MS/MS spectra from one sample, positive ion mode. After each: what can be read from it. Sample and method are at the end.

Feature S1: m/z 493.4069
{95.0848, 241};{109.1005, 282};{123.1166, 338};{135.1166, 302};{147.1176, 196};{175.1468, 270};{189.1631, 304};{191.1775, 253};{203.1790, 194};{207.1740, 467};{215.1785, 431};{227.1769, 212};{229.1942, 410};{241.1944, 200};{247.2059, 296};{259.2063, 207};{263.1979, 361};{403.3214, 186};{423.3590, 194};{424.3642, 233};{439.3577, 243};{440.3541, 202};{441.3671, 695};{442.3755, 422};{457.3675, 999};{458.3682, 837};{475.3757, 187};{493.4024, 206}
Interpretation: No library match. No confident formula. Losses from the precursor: H2O + NH3 to 458.3682. Elutes at 10.4 min.

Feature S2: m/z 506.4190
{95.0856, 293} = C7H11+;{109.1011, 349} = C8H13+;{121.1005, 348};{123.1170, 491};{135.1169, 283};{137.1321, 197} = C10H17+;{147.1172, 213};{149.1315, 265};{161.1321, 260};{163.1475, 385};{175.1481, 198};{177.1608, 201};{187.1485, 280} = C14H19+;{191.1785, 396} = C14H23+;{201.1621, 278} = C15H21+;{215.1809, 326} = C16H23+;{229.1955, 311} = C17H25+;{241.1939, 217} = C18H25+;{247.2055, 363} = C17H27O+;{259.2057, 406} = C18H27O+;{297.2552, 225};{315.2683, 201} = C22H35O+;{325.2900, 384};{437.3761, 999};{438.3746, 211} = C30H48NO+ (loss of CH8O3);{453.3720, 237} = C31H49O2+ (loss of 2 H2O + NH3);{455.3849, 342};{471.3766, 343} = C31H51O3+ (loss of H2O + NH3)
Interpretation: Best ion formula, uncertain: C31H56NO4+. Estimated probability 0.51. Elutes at 10.4 min.

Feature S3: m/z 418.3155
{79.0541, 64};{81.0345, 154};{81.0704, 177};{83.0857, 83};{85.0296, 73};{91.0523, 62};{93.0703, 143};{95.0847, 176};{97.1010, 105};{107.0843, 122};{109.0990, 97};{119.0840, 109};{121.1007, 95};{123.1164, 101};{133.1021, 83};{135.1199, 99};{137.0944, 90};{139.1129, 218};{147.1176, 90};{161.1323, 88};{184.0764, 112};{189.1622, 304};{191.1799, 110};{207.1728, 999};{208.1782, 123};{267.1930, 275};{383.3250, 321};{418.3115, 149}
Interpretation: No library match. No confident formula. By mass alone: 97.1010 C7H13+, 93.0703 C7H9+, 85.0296 C4H5O2+, 83.0857 C6H11+, 81.0704 C6H9+. Elutes at 10.4 min.

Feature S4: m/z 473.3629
{95.0847, 94} = C7H11+;{109.1015, 141} = C8H13+;{121.1001, 122};{123.1164, 94};{135.1160, 109};{145.0990, 95};{149.1312, 95};{159.1155, 93};{161.1314, 114};{173.1309, 93} = C13H17+;{175.1465, 98};{189.1636, 98} = C14H21+;{191.1408, 101} = C13H19O+;{191.1788, 200} = C14H23+;{203.1797, 144} = C15H23+;{215.1797, 163} = C16H23+;{229.1940, 150} = C17H25+;{247.2060, 107} = C17H27O+;{259.2048, 123} = C18H27O+;{313.2523, 114} = C22H33O+;{411.3643, 148} = C29H47O+ (loss of CH2O3);{421.3450, 121};{437.3414, 158} = C30H45O2+ (loss of 2 H2O);{439.3559, 755};{455.3522, 531} = C30H47O3+ (loss of H2O);{456.3535, 243};{457.3654, 250};{473.3609, 999} = C30H49O4+ (precursor)
Interpretation: Best ion formula, uncertain: C30H49O4+. A better scan would help confirm this. Estimated probability 0.89. Elutes at 10.5 min.

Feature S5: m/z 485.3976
{83.0858, 18} = C6H11+;{109.0972, 13};{121.1026, 21};{123.1161, 27};{135.1168, 16};{151.1103, 12} = C10H15O+;{163.1477, 12};{175.1140, 12};{187.1463, 18} = C14H19+;{223.1670, 14} = C14H23O2+;{251.1637, 202} = C15H23O3+;{252.1656, 18};{277.1785, 17} = C17H25O3+;{289.1855, 18};{299.1969, 17} = C20H27O2+;{331.2202, 18};{345.2426, 41} = C22H33O3+;{449.3807, 28} = C32H49O+ (loss of 2 H2O);{451.3227, 22};{451.3423, 26};{451.3580, 18} = C31H47O2+ (loss of CH6O);{467.3436, 33};{467.3895, 67} = C32H51O2+ (loss of H2O);{468.3467, 12};{468.3608, 13};{468.3902, 12};{469.3275, 48};{485.3978, 999} = C32H53O3+ (precursor)
Interpretation: Best ion formula, uncertain: C32H53O3+. Estimated probability 0.81. Elutes at 10.5 min.
Possible structures for C32H54O4 [M+H-H2O]+ (probability): C=C1C(=CC=C2CCCC3(C)C2CCC3C(CCCC(C)(C)O)CCCC(C)(C)O)CC(O)CC1O: 0.13; not listed: 0.87

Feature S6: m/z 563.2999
{123.0808, 25};{163.1127, 32};{171.0791, 33};{187.1115, 21};{195.1163, 23};{197.1314, 22};{207.1162, 38};{211.1118, 29};{215.1062, 432} = C14H15O2+;{216.1091, 29};{217.1218, 24};{225.1278, 49} = C16H17O+;{233.1170, 63} = C14H17O3+;{239.1774, 22};{249.1620, 28};{251.1432, 20};{253.1204, 33};{267.1733, 83} = C19H23O+;{277.1583, 36};{285.1833, 57} = C19H25O2+;{295.1684, 146} = C20H23O2+;{313.1794, 999} = C20H25O3+;{314.1826, 125};{331.1892, 39};{563.2993, 203} = C34H43O7+ (precursor)
Interpretation: Best ion formula, uncertain: C34H43O7+. Estimated probability 0.72. Elutes at 10.6 min.

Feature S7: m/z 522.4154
{107.0859, 385} = C8H11+;{109.1007, 527} = C8H13+;{119.0847, 377} = C9H11+;{121.1001, 559};{123.1149, 361};{133.1017, 445};{135.1168, 467};{137.1331, 315} = C10H17+;{145.0986, 335};{147.1170, 639};{149.1337, 382};{159.1178, 302};{161.1310, 498};{173.1324, 454} = C13H17+;{175.1497, 356};{187.1494, 366} = C14H19+;{191.1764, 519};{201.1635, 342} = C15H21+;{203.1804, 419} = C15H23+;{215.1798, 467} = C16H23+;{217.1950, 403} = C16H25+;{229.1946, 650} = C17H25+;{241.1928, 459} = C18H25+;{453.3689, 999};{471.3767, 308};{473.3568, 719} = C30H49O4+ (loss of CH7NO);{488.4064, 482};{522.4116, 870} = C31H56NO5+ (precursor)
Interpretation: Ion C31H56NO5+, likely [M+NH4]+ of C31H52O5; structure open. Estimated probability 0.94. Elutes at 10.6 min.

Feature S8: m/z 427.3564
{107.0851, 34} = C8H11+;{111.1153, 38} = C8H15+;{121.1002, 32};{133.0999, 47};{159.1180, 32};{163.1471, 29};{165.1266, 34} = C11H17O+;{177.1265, 74} = C12H17O+;{189.1235, 32};{217.1980, 26};{219.2028, 28};{231.2087, 57} = C17H27+;{233.2264, 43} = C17H29+;{247.1973, 33};{269.1937, 26};{283.2075, 47} = C20H27O+;{301.2136, 62} = C20H29O2+;{369.1286, 30};{381.3511, 130} = C28H45+ (loss of CH2O2);{382.3570, 44};{391.3341, 192} = C29H43+ (loss of 2 H2O);{392.3432, 41};{399.3600, 178} = C28H47O+ (loss of CO);{408.3318, 25};{409.3453, 578} = C29H45O+ (loss of H2O);{410.3489, 137};{411.1688, 42};{427.3542, 999} = C29H47O2+ (precursor)
Interpretation: Best ion formula, uncertain: C29H47O2+. Estimated probability 0.60. Elutes at 10.6 min.

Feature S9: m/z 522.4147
{109.1004, 292} = C8H13+;{119.0856, 244} = C9H11+;{121.0998, 328};{123.1159, 324};{135.1161, 284};{147.1165, 423};{149.1327, 332};{159.1165, 212};{161.1334, 283};{187.1485, 246} = C14H19+;{189.1641, 287} = C14H21+;{191.1797, 508} = C14H23+;{201.1618, 223} = C15H21+;{203.1781, 276} = C15H23+;{215.1789, 530} = C16H23+;{227.1777, 289} = C17H23+;{229.1945, 554} = C17H25+;{241.1947, 367} = C18H25+;{247.2057, 266} = C17H27O+;{255.2102, 228} = C19H27+;{259.2050, 217} = C18H27O+;{325.2870, 489};{339.3040, 313};{343.3010, 216} = C24H39O+;{453.3728, 999};{454.3719, 280} = C30H48NO2+ (loss of CH8O3);{471.3799, 248};{522.4127, 658} = C31H56NO5+ (precursor)
Interpretation: Ion formula C31H56NO5+; adduct and structure open. Estimated probability 0.98. Elutes at 10.6 min.

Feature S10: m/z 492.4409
{109.1010, 50} = C8H13+;{123.1168, 52};{141.1277, 68} = C9H17O+;{163.1473, 37};{191.1791, 119} = C14H23+;{203.1781, 36};{217.1943, 39};{229.1947, 189} = C17H25+;{241.1955, 56} = C18H25+;{245.1899, 35};{247.2053, 698} = C17H27O+;{248.2081, 67};{259.2054, 259} = C18H27O+;{301.2502, 38};{315.2685, 43};{421.3818, 71} = C31H49+ (loss of H9NO3);{428.3592, 60};{439.3930, 968} = C31H51O+ (loss of 2 H2O + NH3);{440.3952, 221};{446.3683, 65};{456.3515, 54};{457.4035, 999} = C31H53O2+ (loss of H2O + NH3);{458.4059, 226};{474.3624, 44};{474.4291, 68} = C31H56NO2+ (loss of H2O);{475.3679, 47};{475.3999, 37};{492.4386, 339} = C31H58NO3+ (precursor)
Interpretation: Ion C31H58NO3+, likely [M+NH4]+ of C31H54O3; structure open. Estimated probability 0.86. Elutes at 10.6 min.

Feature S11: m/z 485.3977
{95.0853, 8} = C7H11+;{107.0843, 9} = C8H11+;{109.1011, 8};{123.1181, 18};{133.1025, 9};{145.0981, 6};{163.1488, 10};{177.1629, 7};{187.1477, 11} = C14H19+;{205.1555, 10};{223.1686, 11} = C14H23O2+;{247.2075, 13} = C17H27O+;{251.1627, 188} = C15H23O3+;{252.1642, 10};{345.2763, 7};{425.3432, 6};{439.3527, 16} = C30H47O2+ (loss of C2H6O);{439.3943, 8} = C31H51O+ (loss of CH2O2);{449.3398, 13};{450.3423, 8};{451.3159, 19};{451.3610, 7};{467.3465, 31};{467.3847, 16} = C32H51O2+ (loss of H2O);{468.3669, 7};{469.3274, 20};{469.3599, 20};{485.3984, 999} = C32H53O3+ (precursor)
Interpretation: Best ion formula, uncertain: C32H53O3+. A better scan would help confirm this. Estimated probability 0.79. Elutes at 10.6 min.

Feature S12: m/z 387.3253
{83.0875, 42};{95.0859, 60} = C7H11+;{97.0995, 60} = C7H13+;{107.0851, 50} = C8H11+;{109.1000, 64} = C8H13+;{111.0778, 38};{111.1181, 56} = C8H15+;{119.0859, 30} = C9H11+;{121.1012, 56};{123.1146, 32};{133.1005, 30};{135.1132, 53};{147.1170, 30};{165.1274, 57} = C11H17O+;{179.1448, 84} = C12H19O+;{189.1625, 61} = C14H21+;{191.1805, 86} = C14H23+;{207.1716, 33} = C14H23O+;{221.1888, 54} = C15H25O+;{235.1677, 294} = C15H23O2+;{236.1688, 29};{247.2103, 31};{301.2848, 28} = C22H37+ (loss of C4H6O2);{319.2996, 93} = C22H39O+ (loss of C4H4O);{351.3034, 34} = C26H39+ (loss of 2 H2O);{353.2999, 32};{369.3138, 136} = C26H41O+ (loss of H2O);{387.3262, 999} = C26H43O2+ (precursor)
Interpretation: Ion C26H43O2+, likely [M+H]+ of C26H42O2; structure open. A better scan would help confirm this. Estimated probability 0.75. Elutes at 10.7 min.

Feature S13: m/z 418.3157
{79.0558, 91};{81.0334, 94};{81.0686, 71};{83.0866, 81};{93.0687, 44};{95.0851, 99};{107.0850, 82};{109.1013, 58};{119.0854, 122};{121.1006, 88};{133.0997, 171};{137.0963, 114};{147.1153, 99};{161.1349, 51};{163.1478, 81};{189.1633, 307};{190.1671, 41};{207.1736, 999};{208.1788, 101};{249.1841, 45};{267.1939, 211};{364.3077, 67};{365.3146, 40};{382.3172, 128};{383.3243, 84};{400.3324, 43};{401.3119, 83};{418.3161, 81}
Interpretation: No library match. No confident formula. By mass alone: 83.0866 C6H11+, 79.0558 C6H7+. Elutes at 10.7 min.

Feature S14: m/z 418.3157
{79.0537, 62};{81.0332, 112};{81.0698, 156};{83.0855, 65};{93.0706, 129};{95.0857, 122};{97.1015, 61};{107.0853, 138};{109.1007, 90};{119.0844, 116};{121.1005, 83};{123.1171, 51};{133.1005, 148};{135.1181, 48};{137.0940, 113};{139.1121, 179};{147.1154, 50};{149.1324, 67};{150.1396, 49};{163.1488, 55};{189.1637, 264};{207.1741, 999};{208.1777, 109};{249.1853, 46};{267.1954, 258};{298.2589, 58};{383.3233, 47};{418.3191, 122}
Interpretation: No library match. No confident formula. By mass alone: 97.1015 C7H13+, 93.0706 C7H9+, 83.0855 C6H11+. Elutes at 10.8 min.

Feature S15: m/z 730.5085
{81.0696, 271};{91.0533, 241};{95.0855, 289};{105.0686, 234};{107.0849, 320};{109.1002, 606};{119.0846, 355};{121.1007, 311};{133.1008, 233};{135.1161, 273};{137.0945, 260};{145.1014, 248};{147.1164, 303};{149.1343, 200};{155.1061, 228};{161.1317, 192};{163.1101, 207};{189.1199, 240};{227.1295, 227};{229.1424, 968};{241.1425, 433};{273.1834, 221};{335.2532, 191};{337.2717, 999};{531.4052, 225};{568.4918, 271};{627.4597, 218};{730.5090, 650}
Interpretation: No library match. Formula candidates: C39H72NO11+, score 0.15. By mass alone: 145.1014 C11H13+. Elutes at 10.8 min.

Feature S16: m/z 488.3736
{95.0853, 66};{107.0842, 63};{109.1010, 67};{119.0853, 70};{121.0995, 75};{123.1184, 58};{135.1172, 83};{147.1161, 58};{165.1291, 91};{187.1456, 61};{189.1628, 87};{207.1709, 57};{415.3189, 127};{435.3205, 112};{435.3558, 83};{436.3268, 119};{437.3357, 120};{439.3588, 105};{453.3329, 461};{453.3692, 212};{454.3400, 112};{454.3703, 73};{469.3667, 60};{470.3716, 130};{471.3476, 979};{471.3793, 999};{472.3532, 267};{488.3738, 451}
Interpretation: Best ion formula, uncertain: C30H50NO4+. Elutes at 10.8 min.

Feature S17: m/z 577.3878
{105.0329, 46} = C7H5O+;{109.1014, 45} = C8H13+;{123.1159, 65};{135.1160, 198};{147.1170, 50};{149.1321, 160};{163.1471, 76};{175.1482, 204};{177.1627, 87} = C13H21+;{187.1484, 76} = C14H19+;{189.1633, 86} = C14H21+;{201.1635, 83} = C15H21+;{203.1793, 99} = C15H23+;{215.1791, 46} = C16H23+;{229.1947, 72} = C17H25+;{243.2109, 101} = C18H27+;{255.2095, 50} = C19H27+;{261.1858, 65} = C17H25O2+;{275.1995, 78} = C18H27O2+;{289.2160, 103} = C19H29O2+;{299.1981, 51} = C20H27O2+;{301.2151, 98} = C20H29O2+;{391.3348, 195} = C29H43+;{409.3448, 234} = C29H45O+;{411.3237, 90} = C28H43O2+;{437.3406, 999} = C30H45O2+;{438.3427, 217};{455.3504, 95} = C30H47O3+
Interpretation: Best ion formula, uncertain: C37H53O5+. Estimated probability 0.84. Elutes at 10.8 min.

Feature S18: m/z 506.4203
{119.0855, 234} = C9H11+;{121.0994, 332};{123.1169, 401};{133.0999, 252};{139.1105, 230} = C9H15O+;{147.1170, 254};{149.1342, 281};{175.1474, 274};{177.1295, 265};{191.1791, 562} = C14H23+;{203.1797, 377} = C15H23+;{215.1788, 262} = C16H23+;{229.1958, 721} = C17H25+;{241.1947, 293} = C18H25+;{247.2031, 773} = C17H27O+;{259.2070, 484} = C18H27O+;{295.1681, 289};{313.1783, 296};{325.2867, 441};{343.2989, 378} = C24H39O+;{383.3242, 229};{423.3620, 323} = C30H47O+ (loss of CH9NO3);{439.3498, 247};{471.3503, 718};{471.3844, 999} = C31H51O3+ (loss of H2O + NH3);{472.3775, 366} = C30H50NO3+ (loss of CH6O);{489.3979, 495} = C31H53O4+ (loss of NH3);{506.4225, 374} = C31H56NO4+ (precursor)
Interpretation: Best ion formula, uncertain: C31H56NO4+. Estimated probability 0.81. Elutes at 10.9 min.
Possible structures for C31H52O4 [M+NH4]+ (probability): CC(=O)OC12CCC(C)(C)CC1C1C(O)CC3C4(C)CCC(O)C(C)(C)C4CCC3(C)C1(C)CC2: 0.05; CCOC(=O)C12CCC(C(C)O)C1C1CCC3C4(C)CCC(O)C(C)(C)C4CCC3(C)C1(C)CC2: 0.04; COC(=O)C12CCC(C(C)CO)C1C1CCC3C4(C)CCC(O)C(C)(C)C4CCC3(C)C1(C)CC2 (in silico): 0.03; not listed: 0.88

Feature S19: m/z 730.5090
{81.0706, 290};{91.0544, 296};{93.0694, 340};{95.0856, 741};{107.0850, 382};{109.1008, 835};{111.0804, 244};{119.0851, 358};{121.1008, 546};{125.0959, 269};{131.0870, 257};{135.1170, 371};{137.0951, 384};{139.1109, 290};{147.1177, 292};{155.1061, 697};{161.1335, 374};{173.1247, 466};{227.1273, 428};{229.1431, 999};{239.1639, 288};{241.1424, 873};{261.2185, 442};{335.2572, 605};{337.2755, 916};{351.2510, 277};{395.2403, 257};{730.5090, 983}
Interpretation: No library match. Formula candidates: C39H72NO11+, score 0.14. By mass alone: 81.0706 C6H9+. Elutes at 11.0 min.

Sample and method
Source given for the study: eudicotyledons
Instrument: Maxis II q-TOF
Preparation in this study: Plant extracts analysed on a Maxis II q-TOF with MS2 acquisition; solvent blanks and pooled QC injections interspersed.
Title: Various plant parts
